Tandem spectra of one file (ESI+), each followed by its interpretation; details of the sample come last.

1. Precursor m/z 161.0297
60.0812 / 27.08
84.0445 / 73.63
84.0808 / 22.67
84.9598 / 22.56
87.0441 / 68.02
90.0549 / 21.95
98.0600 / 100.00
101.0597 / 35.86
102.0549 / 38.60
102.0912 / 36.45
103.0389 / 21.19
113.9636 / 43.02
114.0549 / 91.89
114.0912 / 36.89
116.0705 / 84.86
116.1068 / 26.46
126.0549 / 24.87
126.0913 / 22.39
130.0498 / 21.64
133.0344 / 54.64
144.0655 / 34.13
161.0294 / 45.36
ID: Losses from the precursor: CO to 133.0344. Low-mass fragments fit 90.0549 C3H8NO2+. tR 20 s.

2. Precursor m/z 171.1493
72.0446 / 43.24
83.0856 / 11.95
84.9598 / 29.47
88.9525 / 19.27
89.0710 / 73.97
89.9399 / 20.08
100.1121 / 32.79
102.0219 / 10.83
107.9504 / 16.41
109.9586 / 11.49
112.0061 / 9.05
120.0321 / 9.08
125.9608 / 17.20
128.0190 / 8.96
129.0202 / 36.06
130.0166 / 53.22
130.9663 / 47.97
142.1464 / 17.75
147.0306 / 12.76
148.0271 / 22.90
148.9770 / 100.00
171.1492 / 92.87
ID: C9H19N2O+; most likely C9H18N2O as [M+H]+. No structure assigned. Some main peaks are unassigned, so the spectrum may be mixed. tR 14 s.

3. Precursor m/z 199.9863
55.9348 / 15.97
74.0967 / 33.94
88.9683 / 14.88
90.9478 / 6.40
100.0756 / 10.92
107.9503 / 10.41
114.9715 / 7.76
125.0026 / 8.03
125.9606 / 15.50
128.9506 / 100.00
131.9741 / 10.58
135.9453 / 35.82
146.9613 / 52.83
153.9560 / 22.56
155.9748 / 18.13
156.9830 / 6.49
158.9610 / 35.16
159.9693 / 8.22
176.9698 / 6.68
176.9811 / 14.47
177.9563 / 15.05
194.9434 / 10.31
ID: Likely inorganic or metal-containing ion. Confidence 0.80. tR 6 s.

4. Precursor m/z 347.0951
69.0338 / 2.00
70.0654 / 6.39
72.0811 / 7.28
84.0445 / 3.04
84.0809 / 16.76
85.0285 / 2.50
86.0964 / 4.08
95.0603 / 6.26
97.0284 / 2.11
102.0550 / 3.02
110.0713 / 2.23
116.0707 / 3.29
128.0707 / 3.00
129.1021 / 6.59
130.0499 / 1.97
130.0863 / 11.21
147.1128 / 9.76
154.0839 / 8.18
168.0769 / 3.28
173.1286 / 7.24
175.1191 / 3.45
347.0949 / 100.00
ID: Low-mass fragments fit 130.0499 C5H8NO3+, 116.0707 C5H10NO2+, 102.0550 C4H8NO2+, 95.0603 C5H7N2+, 86.0964 C5H12N+, 85.0285 C4H5O2+, 84.0809 C5H10N+, 84.0445 C4H6NO+, 72.0811 C4H10N+, 70.0654 C4H8N+. Commonly read as 86.0964 (leucine or isoleucine immonium), 84.0809 (lysine or pipecolate immonium), 84.0445 (glutamate or glutamine fragment), though other structures fit. tR 18 s.

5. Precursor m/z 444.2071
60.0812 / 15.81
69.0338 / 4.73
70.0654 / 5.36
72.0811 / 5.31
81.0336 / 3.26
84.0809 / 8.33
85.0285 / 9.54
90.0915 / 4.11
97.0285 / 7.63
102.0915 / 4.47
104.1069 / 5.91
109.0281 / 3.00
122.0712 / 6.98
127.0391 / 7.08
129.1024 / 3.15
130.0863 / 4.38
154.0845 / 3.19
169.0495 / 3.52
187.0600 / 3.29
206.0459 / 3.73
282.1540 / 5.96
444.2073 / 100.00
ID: Losses from the precursor: C6H10O5 to 282.1540. Low-mass fragments fit 104.1069 C5H14NO+, 90.0915 C4H12NO+, 85.0285 C4H5O2+, 84.0809 C5H10N+, 72.0811 C4H10N+, 70.0654 C4H8N+, 60.0812 C3H10N+. Commonly read as 104.1069 (choline), 85.0285 (the acylcarnitine marker), 84.0809 (lysine or pipecolate immonium), though other structures fit. tR 16 s.

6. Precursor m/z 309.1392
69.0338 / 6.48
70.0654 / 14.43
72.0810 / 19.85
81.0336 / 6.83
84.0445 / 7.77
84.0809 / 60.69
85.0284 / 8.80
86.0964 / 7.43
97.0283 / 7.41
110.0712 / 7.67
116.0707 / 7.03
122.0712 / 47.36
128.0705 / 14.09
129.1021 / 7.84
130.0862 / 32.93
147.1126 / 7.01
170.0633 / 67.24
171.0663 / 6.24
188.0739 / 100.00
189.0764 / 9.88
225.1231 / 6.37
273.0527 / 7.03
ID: [M]+ of C14H21N4O2S; best candidate, uncertain: Cc1ncc(C[n+]2c(CCO)sc(CCO)c2C)c(N)n1. Likely class: Diazines. Confidence 0.52. tR 18 s.
Peak formulas, by exact mass: 69.0338 C4H5O+ | 70.0654 C4H8N+ | 72.0810 C4H10N+ | 81.0336 C5H5O+ | 84.0445 C4H6NO+ | 84.0809 C5H10N+ | 85.0284 C4H5O2+ | 86.0964 C5H12N+ | 97.0283 C5H5O2+ | 110.0712 C5H8N3+ loss of C9H13NO2S | 116.0707 C5H10NO2+ loss of C9H11N3S | 122.0712 C6H8N3+ loss of C8H13NO2S | 128.0705 C6H10NO2+ loss of C8H11N3S | 129.1021 C6H13N2O+ loss of C8H8N2OS | 130.0862 C6H12NO2+ loss of C8H9N3S | 147.1126 C6H15N2O2+ loss of C8H6N2S | 170.0633 C8H12NOS+ loss of C6H9N3O | 188.0739 C8H14NO2S+ loss of C6H7N3
Chance of each structure for C14H21N4O2S [M]+: Cc1ncc(C[n+]2c(CCO)sc(CCO)c2C)c(N)n1 52% | Cc1ncc(C[n+]2c(C(C)O)sc(CCO)c2C)c(N)n1 3% | other 45%

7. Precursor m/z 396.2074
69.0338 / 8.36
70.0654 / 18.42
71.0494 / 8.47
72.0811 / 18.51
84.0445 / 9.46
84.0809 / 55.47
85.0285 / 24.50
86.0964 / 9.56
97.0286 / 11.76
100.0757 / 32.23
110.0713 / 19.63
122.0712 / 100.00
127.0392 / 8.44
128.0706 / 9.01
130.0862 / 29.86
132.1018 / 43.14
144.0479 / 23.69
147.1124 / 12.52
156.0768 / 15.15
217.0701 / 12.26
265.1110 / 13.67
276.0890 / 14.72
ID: Low-mass fragments fit 147.1124 C6H15N2O2+, 86.0964 C5H12N+, 85.0285 C4H5O2+, 84.0809 C5H10N+, 84.0445 C4H6NO+, 72.0811 C4H10N+, 70.0654 C4H8N+. Commonly read as 84.0809 (lysine or pipecolate immonium), 70.0654 (proline immonium), though other structures fit. tR 18 s.

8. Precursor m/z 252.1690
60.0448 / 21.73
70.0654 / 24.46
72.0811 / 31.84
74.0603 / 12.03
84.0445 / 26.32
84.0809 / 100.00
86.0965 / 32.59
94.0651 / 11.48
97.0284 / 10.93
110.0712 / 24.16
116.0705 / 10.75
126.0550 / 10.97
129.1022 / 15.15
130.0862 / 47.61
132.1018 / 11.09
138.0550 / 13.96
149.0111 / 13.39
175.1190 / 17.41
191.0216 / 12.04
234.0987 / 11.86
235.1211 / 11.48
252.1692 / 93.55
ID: Tentative composition C13H22N3O2+. This spectrum alone may not be enough to confirm it. Confidence 0.58. tR 18 s.
Peak formulas, by exact mass: 60.0448 C2H6NO+ loss of C11H16N2O | 70.0654 C4H8N+ loss of C9H14N2O2 | 72.0811 C4H10N+ loss of C9H12N2O2 | 74.0603 C3H8NO+ loss of C10H14N2O | 84.0445 C4H6NO+ loss of C9H16N2O | 84.0809 C5H10N+ loss of C8H12N2O2 | 86.0965 C5H12N+ loss of C8H10N2O2 | 94.0651 C6H8N+ loss of C7H14N2O2 | 97.0284 C5H5O2+ loss of C8H17N3 | 110.0712 C5H8N3+ loss of C8H14O2 | 116.0705 C5H10NO2+ loss of C8H12N2 | 126.0550 C6H8NO2+ loss of C7H14N2 | 129.1022 C6H13N2O+ loss of C7H9NO | 130.0862 C6H12NO2+ loss of C7H10N2 | 132.1018 C6H14NO2+ loss of C7H8N2 | 138.0550 C7H8NO2+ loss of C6H14N2 | 252.1692 C13H22N3O2+ precursor
Chance of each structure for C13H22N3O2 [M]+: CN(C)c1cc[n+](CCCCC(N)C(=O)O)cc1 (in silico) 11% | other 89%

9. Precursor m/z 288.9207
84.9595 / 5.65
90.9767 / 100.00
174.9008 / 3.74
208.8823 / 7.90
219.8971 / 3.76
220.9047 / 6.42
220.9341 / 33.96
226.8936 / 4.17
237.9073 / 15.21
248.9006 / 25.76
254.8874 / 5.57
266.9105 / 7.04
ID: Likely inorganic or metal-containing ion. Confidence 0.80. tR 6 s.

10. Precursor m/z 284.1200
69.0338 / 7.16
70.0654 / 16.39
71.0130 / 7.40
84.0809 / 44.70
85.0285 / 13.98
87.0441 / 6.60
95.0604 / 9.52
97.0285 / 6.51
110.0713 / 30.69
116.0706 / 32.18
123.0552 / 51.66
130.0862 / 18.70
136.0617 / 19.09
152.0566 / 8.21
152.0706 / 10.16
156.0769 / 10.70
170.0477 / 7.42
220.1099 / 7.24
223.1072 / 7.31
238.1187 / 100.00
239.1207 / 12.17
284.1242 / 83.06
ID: Low-mass fragments fit 116.0706 C5H10NO2+, 95.0604 C5H7N2+, 87.0441 C4H7O2+, 85.0285 C4H5O2+, 84.0809 C5H10N+, 71.0130 C3H3O2+, 70.0654 C4H8N+. Commonly read as 84.0809 (lysine or pipecolate immonium), 70.0654 (proline immonium), though other structures fit. tR 20 s.

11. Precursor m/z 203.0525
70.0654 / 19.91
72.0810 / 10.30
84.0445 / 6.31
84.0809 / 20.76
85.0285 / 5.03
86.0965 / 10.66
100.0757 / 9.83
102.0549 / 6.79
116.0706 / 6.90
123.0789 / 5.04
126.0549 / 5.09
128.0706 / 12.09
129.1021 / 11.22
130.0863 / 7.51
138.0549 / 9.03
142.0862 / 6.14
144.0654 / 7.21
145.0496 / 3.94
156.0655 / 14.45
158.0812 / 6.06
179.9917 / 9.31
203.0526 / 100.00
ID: Low-mass fragments fit 84.0445 C4H6NO+. Commonly read as 84.0445 (glutamate or glutamine fragment), though other structures fit. tR 16 s.

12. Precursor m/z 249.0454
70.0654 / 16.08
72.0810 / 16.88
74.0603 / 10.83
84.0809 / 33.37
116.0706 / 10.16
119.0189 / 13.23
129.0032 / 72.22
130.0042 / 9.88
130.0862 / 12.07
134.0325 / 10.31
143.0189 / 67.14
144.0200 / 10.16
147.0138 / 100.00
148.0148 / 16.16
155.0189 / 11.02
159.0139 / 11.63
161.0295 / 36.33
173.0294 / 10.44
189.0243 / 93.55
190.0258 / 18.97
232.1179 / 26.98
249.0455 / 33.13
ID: Losses from the precursor: C2H4O2 to 189.0243. tR 17 s.

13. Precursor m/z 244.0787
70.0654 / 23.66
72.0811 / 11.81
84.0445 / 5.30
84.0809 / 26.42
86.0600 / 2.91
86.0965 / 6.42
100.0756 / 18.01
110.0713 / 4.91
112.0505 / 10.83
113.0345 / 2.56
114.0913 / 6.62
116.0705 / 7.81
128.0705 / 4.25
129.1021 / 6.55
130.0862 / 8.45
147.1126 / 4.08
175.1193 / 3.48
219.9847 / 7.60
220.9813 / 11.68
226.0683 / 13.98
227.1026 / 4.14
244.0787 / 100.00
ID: C8H15NNaO6+; most likely C8H15NO6 as [M+Na]+. No structure assigned. A better scan would help confirm this. Confidence 0.92. tR 18 s.
Peak formulas, by exact mass: 70.0654 C4H8N+ loss of C4H7NaO6 | 72.0811 C4H10N+ loss of C4H5NaO6 | 84.0445 C4H6NO+ loss of C4H9NaO5 | 84.0809 C5H10N+ loss of C3H5NaO6 | 86.0600 C4H8NO+ loss of C4H7NaO5 | 86.0965 C5H12N+ loss of C3H3NaO6 | 100.0756 C5H10NO+ loss of C3H5NaO5 | 114.0913 C6H12NO+ loss of C2H3NaO5 | 116.0705 C5H10NO2+ loss of C3H5NaO4 | 128.0705 C6H10NO2+ loss of C2H5NaO4 | 130.0862 C6H12NO2+ loss of C2H3NaO4 | 226.0683 C8H13NNaO5+ loss of H2O | 244.0787 C8H15NNaO6+ precursor
Chance of each structure for C8H15NO6 [M+Na]+: N-acetylglucosamine, CC(=O)NC1C(O)OC(CO)C(O)C1O 43% | N-Acetyl-D-Mannosamine, CC(=O)NC(C=O)C(O)C(O)C(O)CO 7% | CN(C=O)C1C(O)OC(CO)C(O)C1O 6% | other 44%

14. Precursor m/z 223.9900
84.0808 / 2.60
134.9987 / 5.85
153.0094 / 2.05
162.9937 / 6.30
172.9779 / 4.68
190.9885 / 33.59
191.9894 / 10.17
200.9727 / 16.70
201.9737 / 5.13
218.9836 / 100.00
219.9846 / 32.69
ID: Likely metal adduct ion. Confidence 0.58. tR 15 s.

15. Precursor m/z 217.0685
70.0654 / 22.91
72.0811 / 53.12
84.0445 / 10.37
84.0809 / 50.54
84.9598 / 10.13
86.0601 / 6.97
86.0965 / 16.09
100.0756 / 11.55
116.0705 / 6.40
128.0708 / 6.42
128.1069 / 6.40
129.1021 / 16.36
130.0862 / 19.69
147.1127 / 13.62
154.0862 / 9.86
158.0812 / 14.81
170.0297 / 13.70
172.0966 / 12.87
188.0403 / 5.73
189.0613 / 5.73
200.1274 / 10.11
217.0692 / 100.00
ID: Low-mass fragments fit 86.0601 C4H8NO+, 84.0445 C4H6NO+, 70.0654 C4H8N+. Commonly read as 84.0445 (glutamate or glutamine fragment), 70.0654 (proline immonium), though other structures fit. tR 17 s.

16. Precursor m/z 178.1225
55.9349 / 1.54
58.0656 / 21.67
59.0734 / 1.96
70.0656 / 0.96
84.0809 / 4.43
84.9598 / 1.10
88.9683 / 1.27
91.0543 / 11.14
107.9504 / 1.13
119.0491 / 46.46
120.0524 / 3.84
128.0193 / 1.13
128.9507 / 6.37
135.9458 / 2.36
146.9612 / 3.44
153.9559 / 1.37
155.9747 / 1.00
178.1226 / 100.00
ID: Tentatively trimethyl(phenacyl)azanium, C[N+](C)(C)CC(=O)c1ccccc1 or a related isomer (C11H16NO, [M]+). Confidence 0.51. tR 14 s.
Peak formulas, by exact mass: 58.0656 C3H8N+ loss of C8H8O | 84.0809 C5H10N+ loss of C6H6O | 91.0543 C7H7+ loss of C4H9NO | 119.0491 C8H7O+ loss of C3H9N | 178.1226 C11H16NO+ precursor
Chance of each structure for C11H16NO [M]+: trimethyl(phenacyl)azanium, C[N+](C)(C)CC(=O)c1ccccc1 44% | other 56%

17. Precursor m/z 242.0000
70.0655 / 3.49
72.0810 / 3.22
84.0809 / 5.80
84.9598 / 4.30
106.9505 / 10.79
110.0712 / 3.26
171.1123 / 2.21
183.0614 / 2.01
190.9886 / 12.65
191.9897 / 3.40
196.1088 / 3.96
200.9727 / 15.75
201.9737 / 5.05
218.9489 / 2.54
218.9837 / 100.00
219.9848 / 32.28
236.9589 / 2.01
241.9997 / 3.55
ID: Likely inorganic or metal-containing ion. Confidence 0.80. tR 16 s.

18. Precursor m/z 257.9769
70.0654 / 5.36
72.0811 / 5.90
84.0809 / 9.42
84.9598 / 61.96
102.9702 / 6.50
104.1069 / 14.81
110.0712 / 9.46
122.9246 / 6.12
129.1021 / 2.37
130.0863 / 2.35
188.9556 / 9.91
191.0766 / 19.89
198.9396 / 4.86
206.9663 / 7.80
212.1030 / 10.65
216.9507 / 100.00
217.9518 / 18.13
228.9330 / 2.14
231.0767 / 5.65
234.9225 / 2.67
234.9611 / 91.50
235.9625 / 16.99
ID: Likely inorganic or metal-containing ion. Confidence 0.80. tR 15 s.

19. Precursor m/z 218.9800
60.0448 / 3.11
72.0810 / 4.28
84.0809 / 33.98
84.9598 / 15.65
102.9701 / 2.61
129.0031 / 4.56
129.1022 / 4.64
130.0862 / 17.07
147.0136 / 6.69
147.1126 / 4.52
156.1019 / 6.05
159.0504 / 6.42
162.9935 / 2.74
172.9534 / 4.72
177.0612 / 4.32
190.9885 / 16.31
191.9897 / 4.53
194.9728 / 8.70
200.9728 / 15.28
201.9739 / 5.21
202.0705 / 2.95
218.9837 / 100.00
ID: Likely inorganic or metal-containing ion. A better scan would help confirm this. Confidence 0.78. tR 15 s.

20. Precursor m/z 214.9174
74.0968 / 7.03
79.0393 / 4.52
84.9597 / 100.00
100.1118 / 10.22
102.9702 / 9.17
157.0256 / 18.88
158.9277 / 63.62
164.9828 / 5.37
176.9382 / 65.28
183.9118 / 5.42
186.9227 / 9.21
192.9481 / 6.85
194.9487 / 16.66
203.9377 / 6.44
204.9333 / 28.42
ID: Likely inorganic or metal-containing ion. Confidence 0.80. tR 6 s.

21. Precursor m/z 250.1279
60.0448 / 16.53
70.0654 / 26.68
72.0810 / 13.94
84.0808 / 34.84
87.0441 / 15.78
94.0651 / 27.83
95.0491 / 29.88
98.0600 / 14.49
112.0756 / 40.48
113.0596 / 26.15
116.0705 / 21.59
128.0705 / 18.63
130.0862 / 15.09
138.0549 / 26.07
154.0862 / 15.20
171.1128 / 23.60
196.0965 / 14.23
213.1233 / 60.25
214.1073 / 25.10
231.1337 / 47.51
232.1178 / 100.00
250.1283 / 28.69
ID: C10H20NO6+; most likely C10H19NO6 as [M+H]+. No structure assigned. Confidence 0.82. tR 20 s.
Peak formulas, by exact mass: 60.0448 C2H6NO+ loss of C8H14O5 | 70.0654 C4H8N+ loss of C6H12O6 | 72.0810 C4H10N+ loss of C6H10O6 | 84.0808 C5H10N+ loss of C5H10O6 | 87.0441 C4H7O2+ loss of C6H13NO4 | 94.0651 C6H8N+ loss of C4H12O6 | 95.0491 C6H7O+ loss of C4H13NO5 | 98.0600 C5H8NO+ loss of C5H12O5 | 112.0756 C6H10NO+ loss of C4H10O5 | 113.0596 C6H9O2+ loss of C4H11NO4 | 116.0705 C5H10NO2+ loss of C5H10O4 | 128.0705 C6H10NO2+ loss of C4H10O4 | 130.0862 C6H12NO2+ loss of C4H8O4 | 138.0549 C7H8NO2+ loss of C3H12O4 | 154.0862 C8H12NO2+ loss of C2H8O4 | 196.0965 C10H14NO3+ loss of 3 H2O | 214.1073 C10H16NO4+ loss of 2 H2O | 232.1178 C10H18NO5+ loss of H2O | 250.1283 C10H20NO6+ precursor

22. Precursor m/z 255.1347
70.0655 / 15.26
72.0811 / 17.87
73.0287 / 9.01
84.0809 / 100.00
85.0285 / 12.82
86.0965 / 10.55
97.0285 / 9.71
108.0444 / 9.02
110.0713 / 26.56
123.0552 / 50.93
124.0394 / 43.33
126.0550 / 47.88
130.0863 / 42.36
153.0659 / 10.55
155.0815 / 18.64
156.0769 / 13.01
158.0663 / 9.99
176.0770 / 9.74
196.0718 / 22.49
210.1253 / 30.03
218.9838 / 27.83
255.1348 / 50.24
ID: Tentative composition C12H19N2O4+. A better scan would help confirm this. Confidence 0.63. tR 17 s.
Peak formulas, by exact mass: 70.0655 C4H8N+ loss of C8H11NO4 | 72.0811 C4H10N+ loss of C8H9NO4 | 73.0287 C3H5O2+ loss of C9H14N2O2 | 84.0809 C5H10N+ loss of C7H9NO4 | 85.0285 C4H5O2+ loss of C8H14N2O2 | 86.0965 C5H12N+ loss of C7H7NO4 | 97.0285 C5H5O2+ loss of C7H14N2O2 | 108.0444 C6H6NO+ loss of C6H13NO3 | 123.0552 C6H7N2O+ loss of C6H12O3 | 124.0394 C6H6NO2+ loss of C6H13NO2 | 126.0550 C6H8NO2+ loss of C6H11NO2 | 130.0863 C6H12NO2+ loss of C6H7NO2 | 153.0659 C7H9N2O2+ loss of C5H10O2 | 155.0815 C7H11N2O2+ loss of C5H8O2 | 196.0718 C10H12O4+• | 255.1348 C12H19N2O4+ precursor
Chance of each structure for C12H18N2O4 [M+H]+: Pyridosine, Cc1cc(=O)c(O)cn1CCCCC(N)C(=O)O 12% | Furosine, NC(CCCCNCC(=O)c1ccco1)C(=O)O 3% | other 85%

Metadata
Source: Mus musculus
Acquired on: Q Exactive
Preparation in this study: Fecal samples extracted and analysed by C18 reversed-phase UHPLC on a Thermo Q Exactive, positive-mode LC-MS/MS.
Medium: regular chow diet
Method: C18 RP UHPLC, Q Exactive, positive mode
Time: before sleep disruption
Material: feces
Strain: C57BL/6N
Latitude and longitude as deposited: 42.06 N, 87.67 W
Treatment: control (no sleep disruption)
Title: ONR MouseStudy
Keywords: Sleep Disruption
